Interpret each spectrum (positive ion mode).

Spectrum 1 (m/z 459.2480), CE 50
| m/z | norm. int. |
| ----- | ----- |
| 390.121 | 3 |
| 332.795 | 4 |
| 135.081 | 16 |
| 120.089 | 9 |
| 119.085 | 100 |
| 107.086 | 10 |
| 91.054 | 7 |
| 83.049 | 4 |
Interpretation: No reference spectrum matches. Candidate ion formulas, none certain: C25H35N2O6+ (score 0.80, explains 88%). The first would be C25H34N2O6 as [M+H]+. Assuming C25H35N2O6+: assigned ions: 135.081 C9H11O+, 119.085 C9H11+, 107.086 C8H11+, 91.054 C7H7+. Retention time: 0.8 min.

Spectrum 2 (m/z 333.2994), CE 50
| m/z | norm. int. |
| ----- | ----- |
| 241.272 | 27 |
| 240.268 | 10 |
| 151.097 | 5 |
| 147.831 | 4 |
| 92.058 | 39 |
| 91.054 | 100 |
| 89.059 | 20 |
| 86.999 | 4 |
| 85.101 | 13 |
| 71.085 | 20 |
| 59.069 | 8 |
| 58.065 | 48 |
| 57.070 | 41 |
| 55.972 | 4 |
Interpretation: Tentatively 2-[2-(2-tridecoxyethoxy)ethoxy]ethanol, CCCCCCCCCCCCCOCCOCCOCCO or a related isomer (C19H40O4, [M+H]+). Estimated probability 0.52. The spectrum may be mixed. Retention time: 0.8 min.
Annotated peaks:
  151.097 C6H15O4+
  91.054 C7H7+
  85.101 C6H13+
  71.085 C5H11+
  57.070 C4H9+
Possible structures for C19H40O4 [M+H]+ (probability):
  2-[2-(2-tridecoxyethoxy)ethoxy]ethanol, CCCCCCCCCCCCCOCCOCCOCCO (52%)
  2-[2-[2-(11-methyldodecoxy)ethoxy]ethoxy]ethanol, CC(C)CCCCCCCCCCOCCOCCOCCO (3%)
  not listed (45%)

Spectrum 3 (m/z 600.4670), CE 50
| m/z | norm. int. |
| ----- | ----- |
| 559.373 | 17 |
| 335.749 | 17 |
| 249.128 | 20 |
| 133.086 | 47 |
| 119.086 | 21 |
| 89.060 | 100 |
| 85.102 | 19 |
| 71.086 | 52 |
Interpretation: [M+NH4]+ of C30H62O10; probably Polidocanol, CCCCCCCCCCCCOCCOCCOCCOCCOCCOCCOCCOCCOCCO or a near isomer. Class: Organooxygen compounds. Estimated probability 0.71. Retention time: 0.8 min.
Annotated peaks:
  133.086 C6H13O3+
  119.086 C9H11+
  89.060 C4H9O2+
  85.102 C6H13+
  71.086 C5H11+
Possible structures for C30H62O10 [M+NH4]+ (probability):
  Polidocanol, CCCCCCCCCCCCOCCOCCOCCOCCOCCOCCOCCOCCOCCO (71%)
  not listed (29%)

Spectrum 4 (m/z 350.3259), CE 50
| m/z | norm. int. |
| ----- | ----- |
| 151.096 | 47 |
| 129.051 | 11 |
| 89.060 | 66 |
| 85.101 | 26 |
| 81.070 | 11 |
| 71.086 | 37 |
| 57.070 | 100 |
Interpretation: Tentatively 2-[2-(2-tridecoxyethoxy)ethoxy]ethanol, CCCCCCCCCCCCCOCCOCCOCCO or a related isomer (C19H40O4, [M+NH4]+). Class: Organooxygen compounds. Estimated probability 0.56. Retention time: 0.8 min.
Annotated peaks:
  151.096 C6H15O4+
  85.101 C6H13+
  81.070 C6H9+
  71.086 C5H11+
  57.070 C4H9+
Possible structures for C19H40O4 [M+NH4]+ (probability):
  2-[2-(2-tridecoxyethoxy)ethoxy]ethanol, CCCCCCCCCCCCCOCCOCCOCCO (56%)
  2-[2-[2-(11-methyldodecoxy)ethoxy]ethoxy]ethanol, CC(C)CCCCCCCCCCOCCOCCOCCO (7%)
  not listed (37%)

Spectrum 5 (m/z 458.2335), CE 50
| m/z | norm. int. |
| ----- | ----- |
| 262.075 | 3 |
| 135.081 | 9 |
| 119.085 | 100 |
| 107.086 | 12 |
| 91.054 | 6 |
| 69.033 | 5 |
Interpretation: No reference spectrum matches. No confident formula. Low-mass fragments fit 119.085 C9H11+, 107.086 C8H11+, 91.054 C7H7+. Retention time: 0.8 min.

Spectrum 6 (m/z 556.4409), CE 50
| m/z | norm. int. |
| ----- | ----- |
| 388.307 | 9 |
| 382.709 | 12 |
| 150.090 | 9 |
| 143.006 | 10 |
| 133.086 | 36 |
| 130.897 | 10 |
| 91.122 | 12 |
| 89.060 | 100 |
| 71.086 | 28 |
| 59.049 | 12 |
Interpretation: Tentatively Octaethylene glycol monododecyl ether, CCCCCCCCCCCCOCCOCCOCCOCCOCCOCCOCCOCCO or a related isomer (C28H58O9, [M+NH4]+). Class: Organooxygen compounds. Estimated probability 0.64. Retention time: 0.8 min.
Annotated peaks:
  133.086 C6H13O3+
  89.060 C4H9O2+
  71.086 C5H11+
  59.049 C3H7O+
Possible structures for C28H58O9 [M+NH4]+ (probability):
  Octaethylene glycol monododecyl ether, CCCCCCCCCCCCOCCOCCOCCOCCOCCOCCOCCOCCO (64%)
  not listed (36%)

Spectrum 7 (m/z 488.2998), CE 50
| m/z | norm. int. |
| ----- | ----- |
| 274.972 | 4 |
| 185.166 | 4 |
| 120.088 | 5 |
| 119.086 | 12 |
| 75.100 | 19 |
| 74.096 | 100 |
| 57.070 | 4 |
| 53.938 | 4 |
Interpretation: Ion formula probably C28H42NO6+. A better scan would help confirm this. Estimated probability 0.79. Retention time: 0.8 min.
Annotated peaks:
  119.086 C9H11+
  74.096 C4H12N+
  57.070 C4H9+

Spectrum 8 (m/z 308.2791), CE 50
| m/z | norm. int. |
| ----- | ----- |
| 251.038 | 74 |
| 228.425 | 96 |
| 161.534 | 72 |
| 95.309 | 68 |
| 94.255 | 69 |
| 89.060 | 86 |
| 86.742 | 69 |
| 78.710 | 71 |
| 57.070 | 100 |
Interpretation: Ion formula C16H38NO4+; adduct and structure open. Another ion of the same compound would help confirm this. Much of the strong signal is not assigned to this ion. Retention time: 0.8 min.

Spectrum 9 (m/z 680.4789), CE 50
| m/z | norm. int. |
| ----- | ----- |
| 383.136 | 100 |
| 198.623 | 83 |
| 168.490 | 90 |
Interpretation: Ion formula C42H67NO4P+; adduct and structure open. A better scan would help confirm this. Much of the strong signal is not assigned to this ion. Retention time: 0.8 min.

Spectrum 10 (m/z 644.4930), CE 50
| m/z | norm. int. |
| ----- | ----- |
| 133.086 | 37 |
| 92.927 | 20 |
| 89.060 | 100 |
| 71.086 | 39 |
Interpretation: [M+NH4]+ of C32H66O11; probably CCCCCCCCCCCCOCCOCCOCCOCCOCCOCCOCCOCCOCCOCCO or a near isomer. Class: Organooxygen compounds. Estimated probability 0.74. Retention time: 0.8 min.
Annotated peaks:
  133.086 C6H13O3+
  89.060 C4H9O2+
  71.086 C5H11+
Possible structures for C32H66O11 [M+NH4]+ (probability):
  CCCCCCCCCCCCOCCOCCOCCOCCOCCOCCOCCOCCOCCOCCO (74%)
  not listed (26%)

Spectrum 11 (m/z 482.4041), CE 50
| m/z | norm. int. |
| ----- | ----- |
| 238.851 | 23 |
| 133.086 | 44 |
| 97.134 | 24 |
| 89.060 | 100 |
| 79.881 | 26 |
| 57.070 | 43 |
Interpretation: Tentatively CCCCCCCCCCCCCOCCOCCOCCOCCOCCOCCO or a related isomer (C25H52O7, [M+NH4]+). Class: Organooxygen compounds. Estimated probability 0.51. Retention time: 0.8 min.
Annotated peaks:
  57.070 C4H9+
Possible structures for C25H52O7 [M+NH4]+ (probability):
  CCCCCCCCCCCCCOCCOCCOCCOCCOCCOCCO (30%)
  CC(C)CCCCCCCCCCOCCOCCOCCOCCOCCOCCO (4%)
  not listed (66%)

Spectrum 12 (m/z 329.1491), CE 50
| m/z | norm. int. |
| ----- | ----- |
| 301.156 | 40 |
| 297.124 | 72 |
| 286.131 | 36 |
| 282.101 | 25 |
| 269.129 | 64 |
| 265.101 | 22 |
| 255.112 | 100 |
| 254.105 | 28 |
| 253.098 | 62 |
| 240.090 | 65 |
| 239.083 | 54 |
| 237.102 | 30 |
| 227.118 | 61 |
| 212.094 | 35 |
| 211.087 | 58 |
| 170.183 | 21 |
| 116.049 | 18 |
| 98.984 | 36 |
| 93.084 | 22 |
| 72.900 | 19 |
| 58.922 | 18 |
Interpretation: Likely formula C18H20N2O4 ([M+H]+, ion C18H21N2O4+). Estimated probability 0.85. Retention time: 0.8 min.
Annotated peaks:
  297.124 C17H17N2O3+ (CH4O lost)
  286.131 C16H18N2O3+•
  269.129 C16H17N2O2+ (C2H4O2 lost)
  255.112 C15H15N2O2+ (C3H6O2 lost)
  254.105 C15H14N2O2+•
  253.098 C15H13N2O2+ (C3H8O2 lost)
  240.090 C14H12N2O2+•
  237.102 C15H13N2O+ (C3H8O3 lost)
  227.118 C14H15N2O+
  212.094 C13H12N2O+•
  211.087 C13H11N2O+
  116.049 C8H6N+
Possible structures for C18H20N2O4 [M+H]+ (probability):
  C=CC1=C(C)C(=O)NC1=Cc1[nH]c(C=O)c(CCC(=O)OC)c1C (13%)
  CCC1=C2CCc3c([nH]c(C=O)c3CCC(=O)OC)C=C2NC1=O (6%)
  C=CC1=C(C)C(=Cc2[nH]c(C=O)c(CCC(=O)OC)c2C)NC1=O (5%)
  not listed (76%)

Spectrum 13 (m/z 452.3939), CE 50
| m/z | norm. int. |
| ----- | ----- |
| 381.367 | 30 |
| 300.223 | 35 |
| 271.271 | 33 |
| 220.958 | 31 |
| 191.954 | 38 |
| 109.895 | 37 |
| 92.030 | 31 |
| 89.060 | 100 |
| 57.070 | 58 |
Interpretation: Ion formula C24H54NO6+; adduct and structure open. A better scan would help confirm this. Much of the strong signal is not assigned to this ion. Retention time: 0.8 min.

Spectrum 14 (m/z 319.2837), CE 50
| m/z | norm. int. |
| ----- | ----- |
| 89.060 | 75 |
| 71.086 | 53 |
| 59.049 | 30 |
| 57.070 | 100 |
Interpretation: Tentatively 6-[2-(2-octoxyethoxy)ethoxy]hexan-1-ol, CCCCCCCCOCCOCCOCCCCCCO or a related isomer (C18H38O4, [M+H]+). Class: Organooxygen compounds. Estimated probability 0.51. Retention time: 0.8 min.
Annotated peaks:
  71.086 C5H11+
  59.049 C3H7O+
  57.070 C4H9+
Possible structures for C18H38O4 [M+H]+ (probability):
  Triethylene Glycol Monododecyl Ether, CCCCCCCCCCCCOCCOCCOCCO (30%)
  6-[2-(2-octoxyethoxy)ethoxy]hexan-1-ol, CCCCCCCCOCCOCCOCCCCCCO (8%)
  1-[2-[2-(2-butoxyethoxy)ethoxy]ethoxy]octane, CCCCCCCCOCCOCCOCCOCCCC (6%)
  not listed (56%)

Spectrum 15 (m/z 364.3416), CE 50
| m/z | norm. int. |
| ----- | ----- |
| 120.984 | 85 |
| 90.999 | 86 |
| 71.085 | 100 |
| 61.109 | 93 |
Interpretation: Ion formula probably C20H46NO4+. A better scan would help confirm this. Much of the strong signal is not assigned to this ion. Retention time: 0.8 min.

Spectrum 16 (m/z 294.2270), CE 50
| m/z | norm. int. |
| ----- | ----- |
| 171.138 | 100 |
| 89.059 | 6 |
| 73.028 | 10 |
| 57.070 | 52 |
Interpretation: Likely formula C14H28O5 ([M+NH4]+, ion C14H32NO5+). Much of the strong signal is not assigned to this ion. Retention time: 0.8 min.

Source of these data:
Sample origin: Homo sapiens (uninfected)
MS platform: Thermo Orbitrap Exploris 240
Time: 12 h
Treatment: vehicle (DMSO)
Health: uninfected
Material: red blood cells
Sample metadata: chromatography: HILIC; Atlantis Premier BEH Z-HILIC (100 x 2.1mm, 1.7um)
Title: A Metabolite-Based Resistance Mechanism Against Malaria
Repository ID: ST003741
